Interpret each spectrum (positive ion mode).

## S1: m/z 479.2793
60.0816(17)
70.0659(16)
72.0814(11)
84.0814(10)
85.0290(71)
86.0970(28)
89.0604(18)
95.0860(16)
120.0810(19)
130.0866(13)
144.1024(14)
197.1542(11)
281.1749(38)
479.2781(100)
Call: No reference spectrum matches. No confident formula. Fragments with one fitting formula: 144.1024 C7H14NO2+, 130.0866 C6H12NO2+, 120.0810 C8H10N+, 95.0860 C7H11+, 89.0604 C4H9O2+, 86.0970 C5H12N+, 85.0290 C4H5O2+, 84.0814 C5H10N+, 72.0814 C4H10N+, 70.0659 C4H8N+. Eluted at 3.1 min.

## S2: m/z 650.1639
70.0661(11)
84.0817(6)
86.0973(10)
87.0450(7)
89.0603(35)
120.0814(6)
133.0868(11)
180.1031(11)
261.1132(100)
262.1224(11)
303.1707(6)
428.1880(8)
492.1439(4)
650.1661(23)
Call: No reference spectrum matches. No confident formula. Fragments with one fitting formula: 133.0868 C6H13O3+, 120.0814 C8H10N+, 89.0603 C4H9O2+, 86.0973 C5H12N+. Eluted at 3.1 min.

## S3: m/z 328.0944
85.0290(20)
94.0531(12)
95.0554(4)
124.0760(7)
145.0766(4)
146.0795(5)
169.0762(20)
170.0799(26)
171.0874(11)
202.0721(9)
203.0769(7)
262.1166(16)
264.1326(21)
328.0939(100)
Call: Likely formula C16H14N4O2S ([M+H]+, ion C16H15N4O2S+). What was isolated is the M+1 isotope of that ion. (p = 0.80). Eluted at 3.1 min.

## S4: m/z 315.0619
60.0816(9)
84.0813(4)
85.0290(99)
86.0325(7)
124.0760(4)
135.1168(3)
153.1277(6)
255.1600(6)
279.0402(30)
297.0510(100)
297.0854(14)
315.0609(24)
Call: Best ion formula, uncertain: C18H12NaO4+. Another ion of the same compound would help confirm this. Eluted at 3.0 min.

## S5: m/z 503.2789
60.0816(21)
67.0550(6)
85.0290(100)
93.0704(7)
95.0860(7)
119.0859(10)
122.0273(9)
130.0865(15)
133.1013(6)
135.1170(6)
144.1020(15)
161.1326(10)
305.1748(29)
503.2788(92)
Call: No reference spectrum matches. Ranked ion formulas (unconfirmed): C24H43N2O7S+, score 0.18. Fragments with one fitting formula: 161.1326 C12H17+, 144.1020 C7H14NO2+, 135.1170 C10H15+, 133.1013 C10H13+, 130.0865 C6H12NO2+, 119.0859 C9H11+, 95.0860 C7H11+, 93.0704 C7H9+, 85.0290 C4H5O2+, 67.0550 C5H7+. Eluted at 3.1 min.

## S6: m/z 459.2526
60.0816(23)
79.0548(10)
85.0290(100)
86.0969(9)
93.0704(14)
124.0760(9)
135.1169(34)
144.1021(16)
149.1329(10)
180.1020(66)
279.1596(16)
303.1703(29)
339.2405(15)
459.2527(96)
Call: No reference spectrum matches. Ranked ion formulas (unconfirmed): C22H39N2O6S+, score 0.18. Fragments with one fitting formula: 149.1329 C11H17+, 144.1021 C7H14NO2+, 135.1169 C10H15+, 124.0760 C7H10NO+, 93.0704 C7H9+, 86.0969 C5H12N+, 85.0290 C4H5O2+, 79.0548 C6H7+. Eluted at 3.0 min.

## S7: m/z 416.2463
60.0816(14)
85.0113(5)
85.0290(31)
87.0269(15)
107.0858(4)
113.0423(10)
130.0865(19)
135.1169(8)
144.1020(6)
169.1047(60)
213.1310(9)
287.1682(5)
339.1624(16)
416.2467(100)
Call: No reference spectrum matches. Ranked ion formulas (unconfirmed): C21H38NO5S+, score 0.80. If right, neutral C21H37NO5S, [M+H]+. Under C21H38NO5S+: fragments: 339.1624 C18H27O4S+, 287.1682 C15H27O3S+, 213.1310 C12H21OS+, 169.1047 C10H17S+, 144.1020 C7H14NO2+, 135.1169 C10H15+, 130.0865 C6H12NO2+, 113.0423 C6H9S+, 107.0858 C8H11+, 87.0269 C4H7S+, 85.0290 C4H5O2+, 85.0113 C4H5S+, 60.0816 C3H10N+. Eluted at 3.1 min.

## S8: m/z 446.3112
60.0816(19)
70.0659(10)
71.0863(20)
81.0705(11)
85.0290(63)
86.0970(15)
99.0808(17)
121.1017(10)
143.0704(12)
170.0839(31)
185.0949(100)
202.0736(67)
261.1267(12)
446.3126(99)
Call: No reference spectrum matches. No confident formula. Fragments with one fitting formula: 143.0704 C7H11O3+, 121.1017 C9H13+, 99.0808 C6H11O+, 86.0970 C5H12N+, 85.0290 C4H5O2+, 81.0705 C6H9+, 71.0863 C5H11+, 70.0659 C4H8N+. Eluted at 3.0 min.

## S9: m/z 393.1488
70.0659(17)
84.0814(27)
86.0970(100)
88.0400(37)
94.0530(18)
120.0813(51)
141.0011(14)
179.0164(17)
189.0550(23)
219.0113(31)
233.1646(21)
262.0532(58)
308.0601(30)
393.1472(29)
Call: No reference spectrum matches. Ranked ion formulas (unconfirmed): C19H25N2O5S+, score 0.13. Fragments with one fitting formula: 120.0813 C8H10N+, 88.0400 C3H6NO2+, 86.0970 C5H12N+, 84.0814 C5H10N+, 70.0659 C4H8N+. Eluted at 3.1 min.

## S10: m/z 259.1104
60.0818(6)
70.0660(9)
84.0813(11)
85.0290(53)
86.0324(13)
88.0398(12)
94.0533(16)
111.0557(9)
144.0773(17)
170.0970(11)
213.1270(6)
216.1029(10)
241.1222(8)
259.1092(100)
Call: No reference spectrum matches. No confident formula. Fragments with one fitting formula: 111.0557 C5H7N2O+, 88.0398 C3H6NO2+, 85.0290 C4H5O2+, 84.0813 C5H10N+. Eluted at 3.0 min.

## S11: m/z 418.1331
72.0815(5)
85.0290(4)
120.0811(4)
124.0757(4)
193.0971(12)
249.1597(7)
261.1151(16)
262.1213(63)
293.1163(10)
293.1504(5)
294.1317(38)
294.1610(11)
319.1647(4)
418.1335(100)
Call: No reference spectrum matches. No confident formula. Fragments with one fitting formula: 124.0757 C7H10NO+, 120.0811 C8H10N+, 85.0290 C4H5O2+, 72.0815 C4H10N+. Eluted at 3.0 min.

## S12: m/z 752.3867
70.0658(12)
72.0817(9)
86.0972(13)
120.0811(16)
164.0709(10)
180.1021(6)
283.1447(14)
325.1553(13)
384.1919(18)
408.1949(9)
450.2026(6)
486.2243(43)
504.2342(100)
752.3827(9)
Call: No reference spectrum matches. No confident formula. Fragments with one fitting formula: 120.0811 C8H10N+, 86.0972 C5H12N+, 70.0658 C4H8N+. Eluted at 3.1 min.

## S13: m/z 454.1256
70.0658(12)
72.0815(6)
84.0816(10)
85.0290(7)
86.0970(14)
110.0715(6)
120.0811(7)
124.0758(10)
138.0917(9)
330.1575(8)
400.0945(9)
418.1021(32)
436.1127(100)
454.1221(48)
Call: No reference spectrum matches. No confident formula. Fragments with one fitting formula: 138.0917 C8H12NO+, 124.0758 C7H10NO+, 120.0811 C8H10N+, 110.0715 C5H8N3+, 86.0970 C5H12N+, 85.0290 C4H5O2+, 84.0816 C5H10N+, 72.0815 C4H10N+, 70.0658 C4H8N+. Eluted at 3.0 min.

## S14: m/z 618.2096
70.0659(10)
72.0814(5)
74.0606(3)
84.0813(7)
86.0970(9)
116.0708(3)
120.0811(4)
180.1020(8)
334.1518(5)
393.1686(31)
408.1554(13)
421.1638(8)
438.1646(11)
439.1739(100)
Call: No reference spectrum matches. No confident formula. Fragments with one fitting formula: 86.0970 C5H12N+, 84.0813 C5H10N+, 72.0814 C4H10N+, 70.0659 C4H8N+. Eluted at 3.0 min.

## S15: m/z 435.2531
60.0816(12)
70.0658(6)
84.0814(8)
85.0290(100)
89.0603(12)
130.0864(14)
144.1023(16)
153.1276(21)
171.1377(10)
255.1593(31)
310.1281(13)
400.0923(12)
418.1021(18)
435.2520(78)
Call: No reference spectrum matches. Ranked ion formulas (unconfirmed): C20H39N2O6S+, score 0.08. Fragments with one fitting formula: 153.1276 C10H17O+, 144.1023 C7H14NO2+, 130.0864 C6H12NO2+, 89.0603 C4H9O2+, 85.0290 C4H5O2+, 84.0814 C5H10N+, 70.0658 C4H8N+, 60.0816 C3H10N+. Eluted at 3.0 min.

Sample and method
Source: Homo sapiens
Instrument: Q Exactive
Study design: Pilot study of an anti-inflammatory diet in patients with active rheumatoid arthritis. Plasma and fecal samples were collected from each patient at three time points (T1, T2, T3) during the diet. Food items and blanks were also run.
This injection: clinical group: rheumatoid arthritis; treatment: anti-inflammatory diet; material: feces; extract: methanol-water (1:1); time: visit T3; method: C18 reverse phase, ESI positive, Q Exactive
Project: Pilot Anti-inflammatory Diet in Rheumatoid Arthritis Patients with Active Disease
Tags: rheumatoid arthritis, diet
